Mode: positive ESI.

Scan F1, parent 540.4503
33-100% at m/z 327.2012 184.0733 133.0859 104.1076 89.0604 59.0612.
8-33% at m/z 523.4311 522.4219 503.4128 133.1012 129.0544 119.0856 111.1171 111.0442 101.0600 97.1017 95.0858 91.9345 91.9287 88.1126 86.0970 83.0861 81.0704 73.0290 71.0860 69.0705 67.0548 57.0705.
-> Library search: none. Formula: undetermined. Low-mass fragments fit 133.1012 C10H13+, 119.0856 C9H11+, 111.1171 C8H15+, 104.1076 C5H14NO+, 97.1017 C7H13+, 95.0858 C7H11+, 89.0604 C4H9O2+, 88.1126 C5H14N+, 86.0970 C5H12N+, 83.0861 C6H11+, 81.0704 C6H9+, 73.0290 C3H5O2+, 71.0860 C5H11+, 69.0705 C5H9+, 67.0548 C5H7+, 59.0612 C2H7N2+, 57.0705 C4H9+. Possible markers: 104.1076 (choline), 89.0604 (polyethylene glycol unit). tR 5.7 min.

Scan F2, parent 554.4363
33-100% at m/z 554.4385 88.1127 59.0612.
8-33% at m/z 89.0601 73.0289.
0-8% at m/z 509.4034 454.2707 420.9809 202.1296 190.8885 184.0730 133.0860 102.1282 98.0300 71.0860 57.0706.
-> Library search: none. Formula: undetermined. Low-mass fragments fit 89.0601 C4H9O2+, 88.1127 C5H14N+, 73.0289 C3H5O2+, 59.0612 C2H7N2+, 57.0706 C4H9+. Possible markers: 89.0601 (polyethylene glycol unit). tR 5.8 min.

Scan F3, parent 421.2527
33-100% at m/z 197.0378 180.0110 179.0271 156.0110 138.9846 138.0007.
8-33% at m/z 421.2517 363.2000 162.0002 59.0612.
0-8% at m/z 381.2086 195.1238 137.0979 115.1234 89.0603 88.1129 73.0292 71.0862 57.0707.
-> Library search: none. Formula: undetermined. Low-mass fragments fit 89.0603 C4H9O2+, 73.0292 C3H5O2+, 59.0612 C2H7N2+. tR 5.8 min.

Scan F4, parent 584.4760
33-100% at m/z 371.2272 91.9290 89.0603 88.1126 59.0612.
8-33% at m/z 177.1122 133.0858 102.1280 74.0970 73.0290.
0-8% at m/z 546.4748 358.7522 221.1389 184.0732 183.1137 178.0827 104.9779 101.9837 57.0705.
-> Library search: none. Formula: undetermined. Low-mass fragments fit 102.1280 C6H16N+, 89.0603 C4H9O2+, 88.1126 C5H14N+, 74.0970 C4H12N+, 73.0290 C3H5O2+, 59.0612 C2H7N2+, 57.0705 C4H9+. Possible markers: 89.0603 (polyethylene glycol unit). tR 5.8 min.

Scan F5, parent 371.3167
33-100% at m/z 235.1483 147.0652 [C6H11O4+] 129.0548 [C6H9O3+] 119.0858 [C9H11+] 111.0444 [C6H7O2+] 101.0602 [C5H9O2+] 71.0863 [C5H11+] 57.0707 [C4H9+].
8-33% at m/z 220.1257 185.1172 [C10H17O3+] 90.9771 85.1015 [C6H13+] 83.0496 [C5H7O+] 59.0610.
0-8% at m/z 311.2939 [C20H39O2+ (loss of C2H4O2)] 302.9377 301.7268 203.1282 [C10H19O4+] 119.9656 106.0872 97.1017 [C7H13+] 91.9301 89.0604 88.1125 86.0970 55.0551 [C4H7+].
-> [M+H]+ of C22H42O4; a weak lead is Dioctyl adipate, CCCCCCCCOC(=O)CCCCC(=O)OCCCCCCCC or something close to it. Class: Fatty Acyls. Confidence 0.51. tR 5.8 min.
Possible structures for C22H42O4 [M+H]+ (probability): Di(2-ethylhexyl) adipate, CCCCC(CC)COC(=O)CCCCC(=O)OCC(CC)CCCC, p=0.30; 1-O-dodecyl 6-O-(2-methylpropyl) hexanedioate, CCCCCCCCCCCCOC(=O)CCCCC(=O)OCC(C)C, p=0.21; Dioctyl adipate, CCCCCCCCOC(=O)CCCCC(=O)OCCCCCCCC, p=0.07; CCCCCCCCCCCCOC(=O)CCCCC(=O)OCCCC (in silico), p=0.03; other, p=0.39

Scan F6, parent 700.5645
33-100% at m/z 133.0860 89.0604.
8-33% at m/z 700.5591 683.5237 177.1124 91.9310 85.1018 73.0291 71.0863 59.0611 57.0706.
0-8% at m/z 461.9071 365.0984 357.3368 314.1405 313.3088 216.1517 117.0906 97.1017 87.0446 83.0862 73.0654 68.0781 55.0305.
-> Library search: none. Formula: undetermined. Low-mass fragments fit 89.0604 C4H9O2+, 87.0446 C4H7O2+, 85.1018 C6H13+, 73.0291 C3H5O2+, 71.0863 C5H11+, 59.0611 C2H7N2+, 57.0706 C4H9+. Possible markers: 89.0604 (polyethylene glycol unit). tR 5.8 min.

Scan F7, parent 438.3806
33-100% at m/z 102.1283.
8-33% at m/z 239.1486 [C10H23O6+] 133.0858 89.0604 59.0612.
0-8% at m/z 302.9394 201.0329 200.0358 183.0227 160.0064 158.0079 142.9808 141.9961 139.9975 103.1314 91.9325 90.9770 88.1123 60.0814.
-> Ion formula probably C23H52NO6+. Confidence 0.76. tR 5.8 min.

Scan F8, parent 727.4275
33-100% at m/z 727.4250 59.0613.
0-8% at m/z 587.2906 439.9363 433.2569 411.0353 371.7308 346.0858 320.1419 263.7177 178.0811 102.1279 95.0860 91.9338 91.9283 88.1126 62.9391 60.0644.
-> Ion formula probably C36H64NaO13+. This ion alone may not settle the call. tR 5.8 min.

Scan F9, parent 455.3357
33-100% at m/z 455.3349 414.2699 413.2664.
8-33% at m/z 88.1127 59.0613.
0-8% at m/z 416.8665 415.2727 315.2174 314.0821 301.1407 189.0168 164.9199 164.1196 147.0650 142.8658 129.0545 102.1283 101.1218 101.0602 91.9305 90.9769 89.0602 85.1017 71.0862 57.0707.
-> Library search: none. Formula: undetermined. Low-mass fragments fit 88.1127 C5H14N+, 85.1017 C6H13+, 71.0862 C5H11+, 59.0613 C2H7N2+. tR 5.8 min.

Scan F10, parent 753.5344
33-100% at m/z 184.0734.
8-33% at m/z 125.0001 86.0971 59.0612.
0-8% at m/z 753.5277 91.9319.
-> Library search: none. Formula: undetermined. Low-mass fragments fit 86.0971 C5H12N+, 59.0612 C2H7N2+. tR 5.8 min.

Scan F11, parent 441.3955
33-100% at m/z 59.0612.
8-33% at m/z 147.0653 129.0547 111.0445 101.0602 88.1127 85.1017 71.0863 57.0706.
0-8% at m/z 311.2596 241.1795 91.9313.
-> Likely formula C27H52O4 ([M+H]+, ion C27H53O4+). Some main peaks are unassigned, so the spectrum may be mixed. tR 5.8 min.

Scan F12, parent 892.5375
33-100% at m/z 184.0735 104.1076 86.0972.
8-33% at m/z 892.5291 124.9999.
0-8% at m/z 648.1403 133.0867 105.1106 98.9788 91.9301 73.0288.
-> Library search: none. Formula: undetermined. Low-mass fragments fit 104.1076 C5H14NO+, 86.0972 C5H12N+, 73.0288 C3H5O2+. Possible markers: 104.1076 (choline). tR 5.9 min.

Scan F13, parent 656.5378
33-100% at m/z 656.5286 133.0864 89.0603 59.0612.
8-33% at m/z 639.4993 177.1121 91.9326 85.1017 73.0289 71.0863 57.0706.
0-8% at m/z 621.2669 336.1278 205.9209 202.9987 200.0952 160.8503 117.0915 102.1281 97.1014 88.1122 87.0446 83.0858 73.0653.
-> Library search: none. Formula: undetermined. Low-mass fragments fit 102.1281 C6H16N+, 89.0603 C4H9O2+, 88.1122 C5H14N+, 87.0446 C4H7O2+, 85.1017 C6H13+, 73.0289 C3H5O2+, 71.0863 C5H11+, 59.0612 C2H7N2+, 57.0706 C4H9+. Possible markers: 89.0603 (polyethylene glycol unit). tR 5.9 min.

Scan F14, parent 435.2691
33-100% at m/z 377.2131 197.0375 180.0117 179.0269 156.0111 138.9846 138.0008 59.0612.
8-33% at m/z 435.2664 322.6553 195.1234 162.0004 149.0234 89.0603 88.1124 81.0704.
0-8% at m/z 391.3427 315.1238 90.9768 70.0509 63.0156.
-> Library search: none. Formula: undetermined. Low-mass fragments fit 89.0603 C4H9O2+, 88.1124 C5H14N+, 81.0704 C6H9+, 59.0612 C2H7N2+. Possible markers: 89.0603 (polyethylene glycol unit). tR 5.9 min.

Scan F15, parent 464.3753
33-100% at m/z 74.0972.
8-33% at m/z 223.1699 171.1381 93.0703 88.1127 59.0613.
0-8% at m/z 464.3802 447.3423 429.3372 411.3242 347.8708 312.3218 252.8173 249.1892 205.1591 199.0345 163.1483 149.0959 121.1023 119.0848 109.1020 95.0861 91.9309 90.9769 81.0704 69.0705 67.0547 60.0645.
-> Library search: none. Formula: undetermined. Low-mass fragments fit 93.0703 C7H9+, 88.1127 C5H14N+, 74.0972 C4H12N+, 59.0613 C2H7N2+. tR 5.9 min.

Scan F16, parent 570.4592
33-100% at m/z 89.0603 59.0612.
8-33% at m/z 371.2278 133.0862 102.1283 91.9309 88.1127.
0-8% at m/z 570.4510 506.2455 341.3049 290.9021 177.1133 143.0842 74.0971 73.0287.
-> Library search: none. Formula: undetermined. Low-mass fragments fit 102.1283 C6H16N+, 89.0603 C4H9O2+, 88.1127 C5H14N+, 59.0612 C2H7N2+. Possible markers: 89.0603 (polyethylene glycol unit). tR 5.9 min.

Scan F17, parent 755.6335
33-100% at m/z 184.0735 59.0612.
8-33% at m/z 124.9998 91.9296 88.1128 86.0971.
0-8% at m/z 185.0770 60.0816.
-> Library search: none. Formula: undetermined. Low-mass fragments fit 88.1128 C5H14N+, 86.0971 C5H12N+, 59.0612 C2H7N2+. tR 5.9 min.

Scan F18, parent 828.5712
33-100% at m/z 828.5743 [C43H84NNaO10P+ precursor] 645.5089 184.0740 146.9817 [C2H5NaO4P+] 91.9319 86.0969 [C5H12N+] 59.0612.
8-33% at m/z 769.4896 646.5079 236.1503 [C10H22NO5+] 124.9995 88.1125 [C5H14N+].
0-8% at m/z 770.4886 721.5292 671.5400 373.1429 265.7417 252.8820 187.2159 76.0185.
-> Tentatively the lipid PC 35:1;O2 (C43H84NO10P, [M+Na]+). Confidence 0.57. tR 5.9 min.

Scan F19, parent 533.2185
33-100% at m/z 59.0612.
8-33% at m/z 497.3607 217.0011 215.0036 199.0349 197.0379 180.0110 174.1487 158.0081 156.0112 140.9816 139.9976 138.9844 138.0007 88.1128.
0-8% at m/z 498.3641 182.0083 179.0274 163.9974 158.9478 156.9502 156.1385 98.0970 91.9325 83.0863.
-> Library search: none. Formula: undetermined. Low-mass fragments fit 88.1128 C5H14N+, 59.0612 C2H7N2+. tR 6.0 min.

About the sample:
Species: Homo sapiens
Acquired on: Q-Exactive
Preparation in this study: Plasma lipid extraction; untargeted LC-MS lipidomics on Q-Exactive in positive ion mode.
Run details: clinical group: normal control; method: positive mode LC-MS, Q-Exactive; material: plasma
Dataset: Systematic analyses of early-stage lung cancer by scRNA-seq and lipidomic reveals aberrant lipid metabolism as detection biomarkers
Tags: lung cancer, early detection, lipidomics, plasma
